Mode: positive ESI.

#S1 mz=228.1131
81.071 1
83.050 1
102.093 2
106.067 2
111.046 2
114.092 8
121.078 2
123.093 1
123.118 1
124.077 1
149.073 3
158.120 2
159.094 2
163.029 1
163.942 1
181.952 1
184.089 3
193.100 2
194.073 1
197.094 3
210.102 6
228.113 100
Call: Best ion formula, uncertain: C13H14N3O+. Retention 2.1 min.

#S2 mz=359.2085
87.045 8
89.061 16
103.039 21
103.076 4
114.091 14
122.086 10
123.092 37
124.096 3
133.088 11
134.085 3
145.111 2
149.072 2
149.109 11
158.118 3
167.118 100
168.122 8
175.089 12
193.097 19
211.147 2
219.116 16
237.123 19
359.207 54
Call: Small ions: 89.061 C4H9O2+, 87.045 C4H7O2+. Often a marker: 89.061 (polyethylene glycol unit); isomers are possible. Retention 1.9 min.

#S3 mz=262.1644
83.050 12 C5H7O+
89.060 4 C4H9O2+
101.060 12 C5H9O2+
111.044 38 C6H7O2+
114.055 100 C5H8NO2+
114.093 15 C6H12NO+
114.128 6 C7H16N+
115.060 7
123.092 3
127.076 4 C7H11O2+
129.055 17 C6H9O3+
129.091 12 C7H13O2+
149.071 8
155.070 56
156.074 16
157.086 19 C8H13O3+
158.117 5 C8H16NO2+
173.081 26 C8H13O4+ (loss of C4H11NO)
174.084 6
175.098 7 C8H15O4+ (loss of C4H9NO)
201.112 4 C10H17O4+ (loss of C2H7NO)
217.107 14 C10H17O5+ (loss of C2H7N)
Call: C12H24NO5+; most likely C12H23NO5 as [M+H]+. No structure assigned. A better scan would help confirm this. (p = 0.74). Retention 3.1 min.

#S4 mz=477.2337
83.050 10 C5H7O+
85.065 3
89.060 3
99.044 17 C5H7O2+
100.052 3
101.060 4
111.044 21 C6H7O2+
113.061 2
127.075 5 C7H11O2+
129.055 6 C6H9O3+
129.091 17 C7H13O2+
155.070 100
156.074 9
173.081 26 C8H13O4+
174.084 3
208.102 8
217.107 21 C10H17O5+
218.110 2
261.133 7 C12H21O6+
389.181 5 C18H29O9+ (loss of C4H8O2)
433.206 3
477.235 4 precursor
Call: C22H37O11+; most likely C22H36O11 as [M+H]+. No structure assigned. (p = 0.77). Retention 5.5 min.
Ranked candidates for C22H36O11 [M+H]+: O=C1CCCCC(=O)OCCOCCOC(=O)CCCCC(=O)OCCOCCOCCO1 (in silico) 20% | other 80%

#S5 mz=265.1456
75.100 3
89.060 1
95.016 4
100.076 9
102.055 2
103.076 100 C5H11O2+
104.079 5
109.032 3
114.091 1
135.047 2
145.067 2
147.047 3
147.101 12 C7H15O3+
148.105 1
149.071 2
167.081 2
184.133 2
192.077 1
248.139 5
Call: Best ion formula, uncertain: C15H21O4+. A better scan would help confirm this. (p = 0.87). Retention 2.3 min.

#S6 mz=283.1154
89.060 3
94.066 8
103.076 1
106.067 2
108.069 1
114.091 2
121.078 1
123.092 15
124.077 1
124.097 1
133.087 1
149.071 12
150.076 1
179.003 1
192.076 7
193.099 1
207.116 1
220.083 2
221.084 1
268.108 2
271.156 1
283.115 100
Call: Small ions: 89.060 C4H9O2+. Often a marker: 89.060 (polyethylene glycol unit); isomers are possible. Retention 3.3 min.

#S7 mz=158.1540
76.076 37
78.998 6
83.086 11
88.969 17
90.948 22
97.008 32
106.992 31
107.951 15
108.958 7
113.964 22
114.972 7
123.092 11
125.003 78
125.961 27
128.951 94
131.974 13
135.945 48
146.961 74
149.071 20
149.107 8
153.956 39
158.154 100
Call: C9H20NO+; most likely C9H19NO as [M+H]+. No structure assigned. Much of the strong signal is not assigned to this ion. Retention 2.2 min.

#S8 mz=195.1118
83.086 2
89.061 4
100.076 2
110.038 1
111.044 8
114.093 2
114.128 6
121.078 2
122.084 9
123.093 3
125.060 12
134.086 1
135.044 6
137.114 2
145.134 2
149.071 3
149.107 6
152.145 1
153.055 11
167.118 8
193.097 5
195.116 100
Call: Mass differences fit CO to 167.118, CH2O2 to 149.107, C2H6O to 149.071. Small ions: 123.093 C7H11N2+, 114.128 C7H16N+, 89.061 C4H9O2+, 83.086 C6H11+. Often a marker: 89.061 (polyethylene glycol unit); isomers are possible. Retention 2.3 min.

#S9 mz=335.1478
114.093 9
123.093 1
145.075 3
149.072 1 C8H14K+
158.118 5
188.082 2
193.099 1 C10H18KO+
213.065 1
214.062 9
242.081 1
255.731 1
289.215 1
317.138 18 C13H26KO6+ (loss of H2O)
318.141 4
319.122 3
335.149 100 precursor
Call: C13H28KO7+; most likely C13H28O7 as [M+K]+. No structure assigned. Another ion of the same compound would help confirm this. (p = 0.88). Retention 2.1 min.

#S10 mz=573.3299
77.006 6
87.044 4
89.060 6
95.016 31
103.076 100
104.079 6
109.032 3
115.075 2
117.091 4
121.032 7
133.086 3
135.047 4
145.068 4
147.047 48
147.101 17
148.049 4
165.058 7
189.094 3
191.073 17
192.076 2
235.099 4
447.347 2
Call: Small ions: 89.060 C4H9O2+. Ranked ion formulas (unconfirmed): C26H53O11S+, score 0.17. Retention 3.0 min.

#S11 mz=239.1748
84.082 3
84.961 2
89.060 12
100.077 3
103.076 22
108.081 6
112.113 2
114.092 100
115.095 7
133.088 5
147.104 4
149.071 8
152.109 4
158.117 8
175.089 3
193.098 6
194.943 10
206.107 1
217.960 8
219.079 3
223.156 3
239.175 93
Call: Small ions: 89.060 C4H9O2+. Ranked ion formulas (unconfirmed): C13H23N2O2+, score 0.29. Retention 2.0 min.

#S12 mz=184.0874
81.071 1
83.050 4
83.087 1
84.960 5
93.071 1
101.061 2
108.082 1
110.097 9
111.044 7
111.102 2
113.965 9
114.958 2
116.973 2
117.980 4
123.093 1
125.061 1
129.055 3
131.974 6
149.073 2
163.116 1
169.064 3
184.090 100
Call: Likely inorganic or metal-containing ion. A better scan would help confirm this. (p = 0.78). Retention 2.3 min.

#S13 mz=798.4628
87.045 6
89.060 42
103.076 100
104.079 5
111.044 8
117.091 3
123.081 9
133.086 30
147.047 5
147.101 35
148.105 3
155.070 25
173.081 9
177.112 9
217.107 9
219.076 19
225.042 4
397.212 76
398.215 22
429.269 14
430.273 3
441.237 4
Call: Small ions: 89.060 C4H9O2+, 87.045 C4H7O2+. Often a marker: 89.060 (polyethylene glycol unit); isomers are possible. Retention 6.0 min.

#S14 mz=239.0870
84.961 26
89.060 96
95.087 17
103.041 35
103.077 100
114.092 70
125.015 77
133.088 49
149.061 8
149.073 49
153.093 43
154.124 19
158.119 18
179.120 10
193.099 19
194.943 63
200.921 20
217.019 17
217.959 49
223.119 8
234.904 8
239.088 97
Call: Best ion formula, uncertain: C10H16NaO5+. Another ion of the same compound would help confirm this. Retention 1.4 min.

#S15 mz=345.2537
103.932 1
114.092 100 C6H12NO+
115.089 2
115.096 7
123.092 1
153.104 1
155.072 5
158.119 2
173.083 5
263.178 1
268.126 1
297.277 1
345.253 45 precursor
Call: Best ion formula, uncertain: C21H33N2O2+. (p = 0.73). Retention 1.7 min.

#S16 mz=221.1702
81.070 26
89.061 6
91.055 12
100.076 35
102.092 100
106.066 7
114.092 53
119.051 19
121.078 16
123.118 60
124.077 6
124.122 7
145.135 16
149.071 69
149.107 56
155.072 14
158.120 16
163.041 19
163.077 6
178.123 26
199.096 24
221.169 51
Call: Unknown. Retention 1.6 min.

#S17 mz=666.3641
83.050 6 C5H7O+
89.060 7 C4H9O2+
95.016 5
103.076 99 C5H11O2+
104.079 5
111.044 16 C6H7O2+
147.047 15
147.101 25 C7H15O3+
155.070 100
156.073 9
173.081 26 C8H13O4+
191.073 5
195.050 5 C6H11O7+
217.107 31 C10H17O5+
225.042 5
237.079 13
249.079 5
255.089 6
389.180 4
605.279 5
649.305 36
650.309 16
Call: Best ion formula, uncertain: C27H56NO17+. (p = 0.55). Retention 6.1 min.

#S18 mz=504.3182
89.060 4 C4H9O2+
95.016 9
103.076 100 C5H11O2+
104.079 5
109.032 3
114.092 8
121.031 4
123.092 5
133.086 3
135.047 8
147.047 34
147.101 42 C7H15O3+
148.105 3
155.070 5
158.118 45 C8H16NO2+
165.057 4
179.073 8
191.073 21
235.099 11 C13H15O4+
331.126 14
441.252 5 C23H37O8+ (loss of C2H9NO)
504.324 7
Call: Best ion formula, uncertain: C25H46NO9+. The call may need more than this one scan. (p = 0.54). Retention 2.8 min.

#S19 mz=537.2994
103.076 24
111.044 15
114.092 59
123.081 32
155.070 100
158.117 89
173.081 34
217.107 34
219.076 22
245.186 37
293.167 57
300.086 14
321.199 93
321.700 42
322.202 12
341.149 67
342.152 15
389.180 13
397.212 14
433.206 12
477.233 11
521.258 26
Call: Unknown. Retention 4.1 min.

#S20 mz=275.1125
83.050 16 C5H7O+
103.039 32 C4H7O3+
111.044 27 C6H7O2+
113.060 5 C6H9O2+
114.092 5
123.092 9
127.075 10 C7H11O2+
129.055 10 C6H9O3+
149.071 17
155.070 100
156.073 10
171.084 4
173.081 13 C8H13O4+
175.086 9
193.097 10
213.076 4 C10H13O5+ (loss of C2H6O2)
217.107 4 C10H17O5+ (loss of C2H2O2)
219.077 3
219.112 4
231.086 20 C10H15O6+ (loss of C2H4O)
259.076 3
275.112 79 precursor
Call: Best ion formula, uncertain: C12H19O7+. (p = 0.51). Retention 2.9 min.

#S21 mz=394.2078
89.060 9 C4H9O2+
99.044 100 C5H7O2+
100.048 7
101.060 73 C5H9O2+
103.076 10 C5H11O2+
111.044 21 C6H7O2+
113.060 6 C6H9O2+
114.092 10
129.055 8 C6H9O3+
155.070 62
156.074 4
158.117 8 C8H16NO2+
161.081 11 C7H13O4+
163.096 7 C7H15O4+
173.081 46 C8H13O4+
199.096 7 C10H15O4+
217.107 91 C10H17O5+
218.110 7
219.054 5
261.133 22 C12H21O6+
315.144 5 C15H23O7+ (loss of C2H9NO2)
317.159 5 C15H25O7+ (loss of C2H7NO2)
Call: C17H32NO9+; most likely C17H28O9 as [M+NH4]+. No structure assigned. (p = 0.90). Retention 3.5 min.

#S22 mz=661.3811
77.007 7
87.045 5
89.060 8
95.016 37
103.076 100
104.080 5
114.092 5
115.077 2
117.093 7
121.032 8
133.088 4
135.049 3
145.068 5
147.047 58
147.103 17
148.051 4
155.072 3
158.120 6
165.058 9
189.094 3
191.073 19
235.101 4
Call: Small ions: 158.120 C8H16NO2+, 89.060 C4H9O2+, 87.045 C4H7O2+. Retention 3.2 min.

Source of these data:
Organism: Homo sapiens
Mass spectrometer: Q Exactive
Preparation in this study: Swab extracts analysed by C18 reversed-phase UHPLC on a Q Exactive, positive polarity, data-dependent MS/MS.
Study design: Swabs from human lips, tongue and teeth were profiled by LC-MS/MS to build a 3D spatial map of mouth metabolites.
Method: C18 RP-UHPLC, Q Exactive, positive mode
Material: mouth swab
Title: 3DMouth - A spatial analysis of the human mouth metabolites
